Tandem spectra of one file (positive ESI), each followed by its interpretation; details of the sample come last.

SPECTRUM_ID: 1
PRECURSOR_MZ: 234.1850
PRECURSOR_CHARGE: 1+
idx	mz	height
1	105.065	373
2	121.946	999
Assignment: Best ion formula, uncertain: C15H24NO+. Some main peaks are unassigned, so the spectrum may be mixed. It comes off at 80.3 min. CE 35.

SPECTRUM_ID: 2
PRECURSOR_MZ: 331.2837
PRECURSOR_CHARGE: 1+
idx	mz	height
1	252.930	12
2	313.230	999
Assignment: Best ion formula, uncertain: C19H39O4+. A better scan would help confirm this. Some main peaks are unassigned, so the spectrum may be mixed. It comes off at 79.2 min. CE 35.

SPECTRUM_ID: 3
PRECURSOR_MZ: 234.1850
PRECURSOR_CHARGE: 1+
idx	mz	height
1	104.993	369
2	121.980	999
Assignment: Best ion formula, uncertain: C15H24NO+. A better scan would help confirm this. Some main peaks are unassigned, so the spectrum may be mixed. It comes off at 80.4 min. CE 35.

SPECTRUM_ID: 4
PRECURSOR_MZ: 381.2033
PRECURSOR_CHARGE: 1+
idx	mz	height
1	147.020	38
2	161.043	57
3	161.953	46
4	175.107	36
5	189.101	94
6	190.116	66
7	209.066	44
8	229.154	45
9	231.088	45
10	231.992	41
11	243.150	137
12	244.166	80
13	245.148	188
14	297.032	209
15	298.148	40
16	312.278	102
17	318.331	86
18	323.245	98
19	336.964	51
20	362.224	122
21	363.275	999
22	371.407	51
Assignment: Best ion formula, uncertain: C22H30NaO4+. Another ion of the same compound would help confirm this. Some main peaks are unassigned, so the spectrum may be mixed. It comes off at 78.4 min. CE 35.

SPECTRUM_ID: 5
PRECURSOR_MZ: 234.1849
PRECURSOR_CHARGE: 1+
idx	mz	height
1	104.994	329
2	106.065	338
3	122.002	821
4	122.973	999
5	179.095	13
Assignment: Best ion formula, uncertain: C15H24NO+. Some main peaks are unassigned, so the spectrum may be mixed. It comes off at 80.0 min. CE 35.

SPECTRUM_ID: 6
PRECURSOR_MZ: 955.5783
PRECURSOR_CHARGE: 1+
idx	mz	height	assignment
1	337.292	129
2	460.281	142	C23H43NO6P+
3	478.254	999
4	893.461	12
5	937.233	16
Assignment: Probably LPE 18:2, C23H44NO7P, as [2M+H]+. Another ion of the same compound would help confirm this. It comes off at 79.6 min. CE 35.

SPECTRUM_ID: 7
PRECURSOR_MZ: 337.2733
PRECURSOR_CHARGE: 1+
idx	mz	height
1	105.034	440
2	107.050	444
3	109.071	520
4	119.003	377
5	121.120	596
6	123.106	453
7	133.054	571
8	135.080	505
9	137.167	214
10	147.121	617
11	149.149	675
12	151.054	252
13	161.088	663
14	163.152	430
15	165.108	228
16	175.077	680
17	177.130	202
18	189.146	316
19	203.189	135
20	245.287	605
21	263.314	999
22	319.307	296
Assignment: Best ion formula, uncertain: C21H37O3+. Some main peaks are unassigned, so the spectrum may be mixed. It comes off at 78.3 min. CE 35.

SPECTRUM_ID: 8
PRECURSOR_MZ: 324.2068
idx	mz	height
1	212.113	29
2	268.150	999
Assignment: Best ion formula, uncertain: C20H26N3O+. A better scan would help confirm this. Some main peaks are unassigned, so the spectrum may be mixed. It comes off at 80.4 min. CE 35.

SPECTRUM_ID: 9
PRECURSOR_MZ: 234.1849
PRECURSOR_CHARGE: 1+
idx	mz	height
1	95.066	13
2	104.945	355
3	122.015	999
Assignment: Best ion formula, uncertain: C15H24NO+. A better scan would help confirm this. It comes off at 80.2 min. CE 35.

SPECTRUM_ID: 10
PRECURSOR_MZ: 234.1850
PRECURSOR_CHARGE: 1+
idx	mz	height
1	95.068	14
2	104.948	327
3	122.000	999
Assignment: Best ion formula, uncertain: C15H24NO+. Some main peaks are unassigned, so the spectrum may be mixed. It comes off at 79.8 min. CE 35.

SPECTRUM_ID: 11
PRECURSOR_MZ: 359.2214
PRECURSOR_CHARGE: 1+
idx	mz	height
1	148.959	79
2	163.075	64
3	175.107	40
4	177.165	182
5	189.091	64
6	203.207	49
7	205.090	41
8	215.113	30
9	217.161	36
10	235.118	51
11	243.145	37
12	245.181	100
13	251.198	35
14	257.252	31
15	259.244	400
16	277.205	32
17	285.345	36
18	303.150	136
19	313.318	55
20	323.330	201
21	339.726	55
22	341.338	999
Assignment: Best ion formula, uncertain: C22H31O4+. Some main peaks are unassigned, so the spectrum may be mixed. It comes off at 78.3 min. CE 35.

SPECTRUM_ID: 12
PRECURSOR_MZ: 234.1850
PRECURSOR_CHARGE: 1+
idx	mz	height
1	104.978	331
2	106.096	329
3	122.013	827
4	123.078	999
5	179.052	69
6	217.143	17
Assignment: Best ion formula, uncertain: C15H24NO+. Some main peaks are unassigned, so the spectrum may be mixed. It comes off at 80.4 min. CE 35.

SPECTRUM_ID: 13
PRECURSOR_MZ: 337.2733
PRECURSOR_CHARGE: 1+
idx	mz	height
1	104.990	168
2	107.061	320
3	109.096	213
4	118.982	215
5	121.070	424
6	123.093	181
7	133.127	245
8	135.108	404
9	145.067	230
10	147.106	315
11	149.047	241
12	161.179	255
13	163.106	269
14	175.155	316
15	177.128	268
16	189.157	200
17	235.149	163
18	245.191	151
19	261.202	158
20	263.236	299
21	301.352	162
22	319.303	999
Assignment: Best ion formula, uncertain: C21H37O3+. Some main peaks are unassigned, so the spectrum may be mixed. It comes off at 79.6 min. CE 35.

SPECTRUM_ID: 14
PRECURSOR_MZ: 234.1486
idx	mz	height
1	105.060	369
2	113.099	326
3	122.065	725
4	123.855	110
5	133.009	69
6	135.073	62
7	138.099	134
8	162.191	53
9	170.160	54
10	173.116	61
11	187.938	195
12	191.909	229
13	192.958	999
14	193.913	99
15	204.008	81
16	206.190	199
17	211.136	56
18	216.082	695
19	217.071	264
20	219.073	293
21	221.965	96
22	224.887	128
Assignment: Best ion formula, uncertain: C14H20NO2+. Some main peaks are unassigned, so the spectrum may be mixed. It comes off at 78.8 min. CE 35.

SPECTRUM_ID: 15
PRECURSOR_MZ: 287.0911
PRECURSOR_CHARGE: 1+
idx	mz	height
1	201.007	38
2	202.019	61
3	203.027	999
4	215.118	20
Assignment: Best ion formula, uncertain: C16H15O5+. A better scan would help confirm this. Some main peaks are unassigned, so the spectrum may be mixed. It comes off at 79.0 min. CE 35.

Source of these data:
Listed for the study as a whole: Petroselinum crispum, blank sample
Mass spectrometer: LTQ-FT (Thermo Fisher Scientific)
This injection: organism: Petroselinum crispum; cultivar: Paramount; tissue: shoot; treatment: cultivation shelf grown, 34S labeled
Data set: LC-MS analysis of parsley
